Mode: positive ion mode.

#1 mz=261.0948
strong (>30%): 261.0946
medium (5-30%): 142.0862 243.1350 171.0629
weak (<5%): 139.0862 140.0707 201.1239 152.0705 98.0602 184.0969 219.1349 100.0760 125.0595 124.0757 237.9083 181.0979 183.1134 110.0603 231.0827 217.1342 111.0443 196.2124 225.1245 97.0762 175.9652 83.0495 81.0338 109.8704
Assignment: Ion formula C9H18NaO7+; adduct and structure open. A better scan would help confirm this. tR 0.9 min.

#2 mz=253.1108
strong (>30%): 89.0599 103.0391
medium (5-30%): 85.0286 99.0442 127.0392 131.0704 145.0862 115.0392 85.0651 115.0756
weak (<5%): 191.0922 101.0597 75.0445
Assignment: By mass alone: 145.0862 C7H13O3+, 131.0704 C6H11O3+, 115.0756 C6H11O2+, 103.0391 C4H7O3+, 89.0599 C4H9O2+, 85.0651 C5H9O+. Often a marker: 89.0599 (polyethylene glycol unit); isomers are possible. Candidate ion formulas, none certain: C10H21O5S+ 0.24. tR 0.9 min.

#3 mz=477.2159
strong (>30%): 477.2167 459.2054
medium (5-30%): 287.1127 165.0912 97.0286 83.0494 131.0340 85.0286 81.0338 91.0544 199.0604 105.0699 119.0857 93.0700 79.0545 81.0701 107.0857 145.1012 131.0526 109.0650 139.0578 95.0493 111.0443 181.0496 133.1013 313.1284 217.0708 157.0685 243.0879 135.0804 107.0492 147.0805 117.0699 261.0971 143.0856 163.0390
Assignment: Mass differences fit H2O to 459.2054. By mass alone: 165.0912 C10H13O2+, 145.1012 C11H13+, 143.0856 C11H11+, 135.0804 C9H11O+, 133.1013 C10H13+, 131.0340 C5H7O4+, 119.0857 C9H11+, 117.0699 C9H9+, 111.0443 C6H7O2+, 109.0650 C7H9O+, 107.0857 C8H11+, 107.0492 C7H7O+, 105.0699 C8H9+, 97.0286 C5H5O2+, 95.0493 C6H7O+, 93.0700 C7H9+, 91.0544 C7H7+, 85.0286 C4H5O2+, 83.0494 C5H7O+, 81.0701 C6H9+, 81.0338 C5H5O+, 79.0545 C6H7+. Often a marker: 91.0544 (benzyl or tropylium); isomers are possible. Candidate ion formulas, none certain: C22H37O9S+ 0.26. tR 0.9 min.

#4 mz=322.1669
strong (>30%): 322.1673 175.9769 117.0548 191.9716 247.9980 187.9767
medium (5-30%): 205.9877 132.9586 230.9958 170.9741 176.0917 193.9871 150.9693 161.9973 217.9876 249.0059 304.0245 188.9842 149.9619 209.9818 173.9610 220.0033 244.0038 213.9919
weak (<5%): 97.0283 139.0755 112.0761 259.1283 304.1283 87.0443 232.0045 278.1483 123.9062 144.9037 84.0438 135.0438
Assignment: By mass alone: 139.0755 C8H11O2+, 117.0548 C5H9O3+, 112.0761 C6H10NO+, 97.0283 C5H5O2+. tR 0.9 min.

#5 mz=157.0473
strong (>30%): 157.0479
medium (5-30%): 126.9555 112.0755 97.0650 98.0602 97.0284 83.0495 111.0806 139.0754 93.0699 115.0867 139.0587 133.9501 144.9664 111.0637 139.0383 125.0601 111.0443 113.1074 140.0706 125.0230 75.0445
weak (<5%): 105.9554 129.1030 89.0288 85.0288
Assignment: By mass alone: 125.0230 C6H5O3+, 85.0288 C4H5O2+, 75.0445 C3H7O2+. tR 1.0 min.

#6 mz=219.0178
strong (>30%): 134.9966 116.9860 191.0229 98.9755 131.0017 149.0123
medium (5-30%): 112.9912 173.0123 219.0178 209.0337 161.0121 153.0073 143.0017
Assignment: Likely calcium adduct ion: CaC6H11O6+. (p = 0.94). tR 1.0 min.

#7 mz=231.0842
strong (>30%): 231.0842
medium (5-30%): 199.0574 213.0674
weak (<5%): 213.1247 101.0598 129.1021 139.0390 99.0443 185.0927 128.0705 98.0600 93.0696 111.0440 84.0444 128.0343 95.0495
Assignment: Mass differences fit CH4O to 199.0574. By mass alone: 128.0705 C6H10NO2+, 101.0598 C5H9O2+, 98.0600 C5H8NO+, 95.0495 C6H7O+, 93.0696 C7H9+, 84.0444 C4H6NO+. tR 1.0 min.

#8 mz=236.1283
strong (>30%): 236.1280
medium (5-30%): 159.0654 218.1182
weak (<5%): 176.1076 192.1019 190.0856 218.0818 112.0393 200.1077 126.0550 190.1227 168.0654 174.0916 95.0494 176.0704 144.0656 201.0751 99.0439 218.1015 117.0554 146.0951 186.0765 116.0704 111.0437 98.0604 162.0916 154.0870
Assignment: Ion formula probably C13H18NO3+. (p = 0.80). tR 1.0 min.
Peak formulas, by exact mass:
- m/z 236.1280 C13H18NO3+ precursor
- m/z 218.1182 C13H16NO2+ (H2O lost)
- m/z 200.1077 C13H14NO+ (2 H2O lost)
- m/z 192.1019 C11H14NO2+ (C2H4O lost)
- m/z 190.1227 C12H16NO+ (CH2O2 lost)
- m/z 190.0856 C11H12NO2+ (C2H6O lost)
- m/z 176.1076 C11H14NO+ (C2H4O2 lost)
- m/z 176.0704 C10H10NO2+ (C3H8O lost)
- m/z 174.0916 C11H12NO+ (C2H6O2 lost)
- m/z 168.0654 C8H10NO3+ (C5H8 lost)
- m/z 162.0916 C10H12NO+ (C3H6O2 lost)
- m/z 154.0870 C8H12NO2+ (C5H6O lost)
- m/z 144.0656 C6H10NO3+ (C7H8 lost)
- m/z 126.0550 C6H8NO2+
- m/z 117.0554 C5H9O3+
- m/z 116.0704 C5H10NO2+
- m/z 112.0393 C5H6NO2+
- m/z 111.0437 C6H7O2+
- m/z 99.0439 C5H7O2+
- m/z 98.0604 C5H8NO+
- m/z 95.0494 C6H7O+

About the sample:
Source given for the study: environmental samples
Instrument: Q Exactive
Study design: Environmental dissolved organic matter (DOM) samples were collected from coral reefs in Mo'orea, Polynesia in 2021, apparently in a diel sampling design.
Material: reef water dissolved organic matter
Setting: coral reef
Study: Moorea2021 Diel PearlJam Recharge
